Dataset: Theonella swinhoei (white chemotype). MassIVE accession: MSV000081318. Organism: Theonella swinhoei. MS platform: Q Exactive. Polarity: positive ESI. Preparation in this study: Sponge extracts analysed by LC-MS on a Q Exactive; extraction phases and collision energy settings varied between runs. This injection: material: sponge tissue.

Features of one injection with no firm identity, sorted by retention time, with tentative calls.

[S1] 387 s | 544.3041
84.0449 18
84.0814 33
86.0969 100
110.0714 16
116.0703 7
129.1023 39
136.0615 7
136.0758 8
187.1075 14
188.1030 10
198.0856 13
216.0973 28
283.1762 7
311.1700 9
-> Small ions: 136.0758 C8H10NO+, 129.1023 C6H13N2O+, 116.0703 C5H10NO2+, 110.0714 C5H8N3+, 86.0969 C5H12N+, 84.0814 C5H10N+, 84.0449 C4H6NO+. Possible markers: 110.0714 (histidine immonium), 86.0969 (leucine or isoleucine immonium), 84.0814 (lysine or pipecolate immonium).

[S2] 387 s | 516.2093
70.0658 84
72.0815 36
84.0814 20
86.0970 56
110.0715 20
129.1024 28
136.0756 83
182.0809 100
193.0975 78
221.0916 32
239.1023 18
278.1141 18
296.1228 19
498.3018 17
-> Small ions: 129.1024 C6H13N2O+, 110.0715 C5H8N3+, 86.0970 C5H12N+, 84.0814 C5H10N+, 72.0815 C4H10N+, 70.0658 C4H8N+. Possible markers: 110.0715 (histidine immonium), 86.0970 (leucine or isoleucine immonium), 84.0814 (lysine or pipecolate immonium).

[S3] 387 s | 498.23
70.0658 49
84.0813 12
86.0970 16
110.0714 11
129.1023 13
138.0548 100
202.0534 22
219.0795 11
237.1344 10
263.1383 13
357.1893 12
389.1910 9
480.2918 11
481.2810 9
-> Small ions: 129.1023 C6H13N2O+, 110.0714 C5H8N3+, 86.0970 C5H12N+, 84.0813 C5H10N+, 70.0658 C4H8N+. Possible markers: 86.0970 (leucine or isoleucine immonium), 70.0658 (proline immonium).

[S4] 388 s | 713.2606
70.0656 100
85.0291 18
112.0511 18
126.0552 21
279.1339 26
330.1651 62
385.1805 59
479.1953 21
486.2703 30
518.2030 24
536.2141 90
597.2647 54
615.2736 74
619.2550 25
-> Small ions: 126.0552 C6H8NO2+, 112.0511 C4H6N3O+, 85.0291 C4H5O2+, 70.0656 C4H8N+. Possible markers: 70.0656 (proline immonium).

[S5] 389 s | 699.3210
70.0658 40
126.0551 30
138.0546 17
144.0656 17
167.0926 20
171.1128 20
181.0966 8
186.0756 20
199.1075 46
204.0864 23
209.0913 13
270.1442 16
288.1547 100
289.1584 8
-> Small ions: 144.0656 C6H10NO3+, 126.0551 C6H8NO2+, 70.0658 C4H8N+. Possible markers: 70.0658 (proline immonium).

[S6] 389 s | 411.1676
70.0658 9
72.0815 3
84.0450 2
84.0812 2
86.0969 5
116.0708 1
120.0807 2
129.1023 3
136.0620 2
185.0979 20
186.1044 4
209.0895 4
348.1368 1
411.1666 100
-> Small ions: 136.0620 C5H6N5+, 129.1023 C6H13N2O+, 120.0807 C8H10N+, 116.0708 C5H10NO2+, 86.0969 C5H12N+, 84.0812 C5H10N+, 84.0450 C4H6NO+, 72.0815 C4H10N+, 70.0658 C4H8N+. Possible markers: 86.0969 (leucine or isoleucine immonium), 70.0658 (proline immonium).

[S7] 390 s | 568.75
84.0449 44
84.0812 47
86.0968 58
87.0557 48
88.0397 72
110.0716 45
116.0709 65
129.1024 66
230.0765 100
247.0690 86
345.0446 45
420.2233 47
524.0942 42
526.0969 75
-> Small ions: 129.1024 C6H13N2O+, 116.0709 C5H10NO2+, 110.0716 C5H8N3+, 88.0397 C3H6NO2+, 87.0557 C3H7N2O+, 86.0968 C5H12N+, 84.0812 C5H10N+, 84.0449 C4H6NO+. Possible markers: 110.0716 (histidine immonium), 84.0812 (lysine or pipecolate immonium), 84.0449 (glutamate or glutamine fragment).

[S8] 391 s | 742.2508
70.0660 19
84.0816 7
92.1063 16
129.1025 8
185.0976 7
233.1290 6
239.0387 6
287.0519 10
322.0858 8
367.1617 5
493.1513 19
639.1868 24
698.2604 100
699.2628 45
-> Small ions: 129.1025 C6H13N2O+, 84.0816 C5H10N+.

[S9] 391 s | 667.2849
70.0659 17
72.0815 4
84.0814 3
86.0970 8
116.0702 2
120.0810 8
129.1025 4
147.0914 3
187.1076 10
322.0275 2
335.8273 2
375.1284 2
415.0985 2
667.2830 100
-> Small ions: 129.1025 C6H13N2O+, 120.0810 C8H10N+, 86.0970 C5H12N+, 84.0814 C5H10N+, 72.0815 C4H10N+, 70.0659 C4H8N+. Possible markers: 120.0810 (phenylalanine immonium), 86.0970 (leucine or isoleucine immonium), 84.0814 (lysine or pipecolate immonium).

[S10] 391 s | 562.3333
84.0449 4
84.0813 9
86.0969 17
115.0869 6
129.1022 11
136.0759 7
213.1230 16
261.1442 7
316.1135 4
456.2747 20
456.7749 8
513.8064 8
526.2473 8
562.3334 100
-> Small ions: 136.0759 C8H10NO+, 115.0869 C5H11N2O+, 86.0969 C5H12N+, 84.0813 C5H10N+, 84.0449 C4H6NO+. Possible markers: 136.0759 (tyrosine immonium), 86.0969 (leucine or isoleucine immonium), 84.0813 (lysine or pipecolate immonium).

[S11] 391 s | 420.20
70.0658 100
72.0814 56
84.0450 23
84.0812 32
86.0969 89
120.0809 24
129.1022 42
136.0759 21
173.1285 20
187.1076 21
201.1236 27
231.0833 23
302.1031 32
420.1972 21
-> Small ions: 136.0759 C8H10NO+, 120.0809 C8H10N+, 86.0969 C5H12N+, 84.0812 C5H10N+, 84.0450 C4H6NO+, 72.0814 C4H10N+, 70.0658 C4H8N+. Possible markers: 136.0759 (tyrosine immonium), 120.0809 (phenylalanine immonium), 86.0969 (leucine or isoleucine immonium).

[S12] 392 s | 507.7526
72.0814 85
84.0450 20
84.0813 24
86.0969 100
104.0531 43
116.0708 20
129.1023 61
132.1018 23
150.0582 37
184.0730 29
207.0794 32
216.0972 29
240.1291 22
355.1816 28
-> Small ions: 129.1023 C6H13N2O+, 116.0708 C5H10NO2+, 86.0969 C5H12N+, 84.0813 C5H10N+, 84.0450 C4H6NO+, 72.0814 C4H10N+. Possible markers: 84.0813 (lysine or pipecolate immonium), 84.0450 (glutamate or glutamine fragment).

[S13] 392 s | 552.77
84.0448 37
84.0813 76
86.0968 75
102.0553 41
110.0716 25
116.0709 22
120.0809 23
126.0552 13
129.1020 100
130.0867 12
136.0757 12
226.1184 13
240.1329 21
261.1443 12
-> Small ions: 130.0867 C6H12NO2+, 126.0552 C6H8NO2+, 120.0809 C8H10N+, 116.0709 C5H10NO2+, 110.0716 C5H8N3+, 102.0553 C4H8NO2+, 86.0968 C5H12N+, 84.0813 C5H10N+, 84.0448 C4H6NO+. Possible markers: 120.0809 (phenylalanine immonium), 110.0716 (histidine immonium), 86.0968 (leucine or isoleucine immonium).

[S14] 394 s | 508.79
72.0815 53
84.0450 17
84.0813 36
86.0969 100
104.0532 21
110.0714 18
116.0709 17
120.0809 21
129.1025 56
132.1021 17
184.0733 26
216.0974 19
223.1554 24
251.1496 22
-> Small ions: 132.1021 C6H14NO2+, 129.1025 C6H13N2O+, 120.0809 C8H10N+, 116.0709 C5H10NO2+, 110.0714 C5H8N3+, 86.0969 C5H12N+, 84.0813 C5H10N+, 84.0450 C4H6NO+, 72.0815 C4H10N+. Possible markers: 120.0809 (phenylalanine immonium), 110.0714 (histidine immonium), 84.0813 (lysine or pipecolate immonium).

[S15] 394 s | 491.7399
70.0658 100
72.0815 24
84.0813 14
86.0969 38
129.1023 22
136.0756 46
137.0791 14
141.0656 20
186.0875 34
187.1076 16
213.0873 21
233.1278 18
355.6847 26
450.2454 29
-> Small ions: 141.0656 C6H9N2O2+, 86.0969 C5H12N+, 84.0813 C5H10N+, 72.0815 C4H10N+, 70.0658 C4H8N+. Possible markers: 86.0969 (leucine or isoleucine immonium), 70.0658 (proline immonium).

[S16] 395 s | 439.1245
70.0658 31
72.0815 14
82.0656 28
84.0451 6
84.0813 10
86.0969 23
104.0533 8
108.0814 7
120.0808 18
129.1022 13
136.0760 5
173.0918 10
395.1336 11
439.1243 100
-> Small ions: 173.0918 C7H13N2O3+, 136.0760 C8H10NO+, 120.0808 C8H10N+, 108.0814 C7H10N+, 86.0969 C5H12N+, 84.0813 C5H10N+, 84.0451 C4H6NO+, 82.0656 C5H8N+, 72.0815 C4H10N+, 70.0658 C4H8N+. Possible markers: 136.0760 (tyrosine immonium), 120.0808 (phenylalanine immonium), 86.0969 (leucine or isoleucine immonium).

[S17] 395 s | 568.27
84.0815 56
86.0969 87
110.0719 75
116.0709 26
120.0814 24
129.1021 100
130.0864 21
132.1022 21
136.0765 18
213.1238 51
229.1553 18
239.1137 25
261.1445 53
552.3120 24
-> Small ions: 136.0765 C8H10NO+, 132.1022 C6H14NO2+, 130.0864 C6H12NO2+, 120.0814 C8H10N+, 116.0709 C5H10NO2+, 110.0719 C5H8N3+, 86.0969 C5H12N+, 84.0815 C5H10N+. Possible markers: 136.0765 (tyrosine immonium), 120.0814 (phenylalanine immonium), 110.0719 (histidine immonium).

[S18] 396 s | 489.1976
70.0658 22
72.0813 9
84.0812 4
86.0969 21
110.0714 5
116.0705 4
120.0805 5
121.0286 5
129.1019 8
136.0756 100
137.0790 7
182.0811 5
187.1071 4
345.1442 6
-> Small ions: 86.0969 C5H12N+, 72.0813 C4H10N+, 70.0658 C4H8N+. Possible markers: 86.0969 (leucine or isoleucine immonium), 70.0658 (proline immonium).

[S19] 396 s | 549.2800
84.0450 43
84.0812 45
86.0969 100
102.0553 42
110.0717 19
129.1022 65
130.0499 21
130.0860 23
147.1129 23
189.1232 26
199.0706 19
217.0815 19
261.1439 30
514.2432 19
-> Small ions: 147.1129 C6H15N2O2+, 130.0499 C5H8NO3+, 110.0717 C5H8N3+, 102.0553 C4H8NO2+, 86.0969 C5H12N+, 84.0812 C5H10N+, 84.0450 C4H6NO+. Possible markers: 110.0717 (histidine immonium), 86.0969 (leucine or isoleucine immonium), 84.0812 (lysine or pipecolate immonium).

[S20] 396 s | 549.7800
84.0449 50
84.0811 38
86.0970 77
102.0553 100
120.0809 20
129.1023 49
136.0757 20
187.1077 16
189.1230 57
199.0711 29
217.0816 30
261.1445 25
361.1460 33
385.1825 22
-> Small ions: 120.0809 C8H10N+, 102.0553 C4H8NO2+, 86.0970 C5H12N+, 84.0811 C5H10N+, 84.0449 C4H6NO+. Possible markers: 120.0809 (phenylalanine immonium), 86.0970 (leucine or isoleucine immonium), 84.0811 (lysine or pipecolate immonium).

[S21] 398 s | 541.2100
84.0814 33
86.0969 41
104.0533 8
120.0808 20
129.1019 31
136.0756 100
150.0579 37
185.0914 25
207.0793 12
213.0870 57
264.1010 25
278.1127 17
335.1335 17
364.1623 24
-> Small ions: 120.0808 C8H10N+, 86.0969 C5H12N+, 84.0814 C5H10N+. Possible markers: 120.0808 (phenylalanine immonium), 86.0969 (leucine or isoleucine immonium), 84.0814 (lysine or pipecolate immonium).

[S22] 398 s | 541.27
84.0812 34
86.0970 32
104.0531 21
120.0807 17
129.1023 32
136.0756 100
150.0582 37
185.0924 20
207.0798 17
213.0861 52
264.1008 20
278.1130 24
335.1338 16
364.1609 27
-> Small ions: 120.0807 C8H10N+, 86.0970 C5H12N+, 84.0812 C5H10N+. Possible markers: 120.0807 (phenylalanine immonium), 86.0970 (leucine or isoleucine immonium), 84.0812 (lysine or pipecolate immonium).

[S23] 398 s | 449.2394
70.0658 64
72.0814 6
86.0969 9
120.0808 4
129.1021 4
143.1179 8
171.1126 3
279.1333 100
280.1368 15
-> Small ions: 86.0969 C5H12N+, 72.0814 C4H10N+, 70.0658 C4H8N+. Possible markers: 70.0658 (proline immonium).

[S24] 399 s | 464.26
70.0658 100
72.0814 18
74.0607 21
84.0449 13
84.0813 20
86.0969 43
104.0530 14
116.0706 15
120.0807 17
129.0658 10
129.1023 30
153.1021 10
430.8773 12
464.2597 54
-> Small ions: 129.1023 C6H13N2O+, 129.0658 C5H9N2O2+, 120.0807 C8H10N+, 116.0706 C5H10NO2+, 86.0969 C5H12N+, 84.0813 C5H10N+, 84.0449 C4H6NO+, 74.0607 C3H8NO+, 72.0814 C4H10N+, 70.0658 C4H8N+. Possible markers: 120.0807 (phenylalanine immonium), 86.0969 (leucine or isoleucine immonium), 84.0813 (lysine or pipecolate immonium).

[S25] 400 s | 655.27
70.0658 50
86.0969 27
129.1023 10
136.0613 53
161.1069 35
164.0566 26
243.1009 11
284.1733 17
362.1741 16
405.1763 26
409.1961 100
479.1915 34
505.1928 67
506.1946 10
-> Small ions: 129.1023 C6H13N2O+, 86.0969 C5H12N+, 70.0658 C4H8N+. Possible markers: 86.0969 (leucine or isoleucine immonium), 70.0658 (proline immonium).

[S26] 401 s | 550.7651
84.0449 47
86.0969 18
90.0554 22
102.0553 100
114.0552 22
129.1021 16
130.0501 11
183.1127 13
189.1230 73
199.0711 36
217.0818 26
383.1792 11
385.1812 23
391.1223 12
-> Small ions: 130.0501 C5H8NO3+, 114.0552 C5H8NO2+, 102.0553 C4H8NO2+, 90.0554 C3H8NO2+, 86.0969 C5H12N+, 84.0449 C4H6NO+. Possible markers: 86.0969 (leucine or isoleucine immonium), 84.0449 (glutamate or glutamine fragment).

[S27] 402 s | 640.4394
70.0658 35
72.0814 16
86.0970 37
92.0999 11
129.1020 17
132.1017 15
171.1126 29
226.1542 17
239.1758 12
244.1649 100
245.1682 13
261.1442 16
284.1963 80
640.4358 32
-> Small ions: 86.0970 C5H12N+, 72.0814 C4H10N+, 70.0658 C4H8N+. Possible markers: 86.0970 (leucine or isoleucine immonium), 70.0658 (proline immonium).

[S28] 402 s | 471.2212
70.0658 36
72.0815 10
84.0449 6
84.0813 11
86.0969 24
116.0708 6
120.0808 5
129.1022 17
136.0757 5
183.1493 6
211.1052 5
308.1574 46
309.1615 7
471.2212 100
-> Small ions: 120.0808 C8H10N+, 116.0708 C5H10NO2+, 86.0969 C5H12N+, 84.0813 C5H10N+, 84.0449 C4H6NO+, 72.0815 C4H10N+, 70.0658 C4H8N+. Possible markers: 86.0969 (leucine or isoleucine immonium), 84.0813 (lysine or pipecolate immonium), 70.0658 (proline immonium).

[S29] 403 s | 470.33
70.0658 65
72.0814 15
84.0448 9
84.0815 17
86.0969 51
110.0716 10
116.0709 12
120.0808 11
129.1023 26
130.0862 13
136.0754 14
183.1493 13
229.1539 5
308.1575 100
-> Small ions: 129.1023 C6H13N2O+, 120.0808 C8H10N+, 116.0709 C5H10NO2+, 110.0716 C5H8N3+, 86.0969 C5H12N+, 84.0815 C5H10N+, 84.0448 C4H6NO+, 72.0814 C4H10N+, 70.0658 C4H8N+. Possible markers: 86.0969 (leucine or isoleucine immonium), 84.0815 (lysine or pipecolate immonium), 70.0658 (proline immonium).
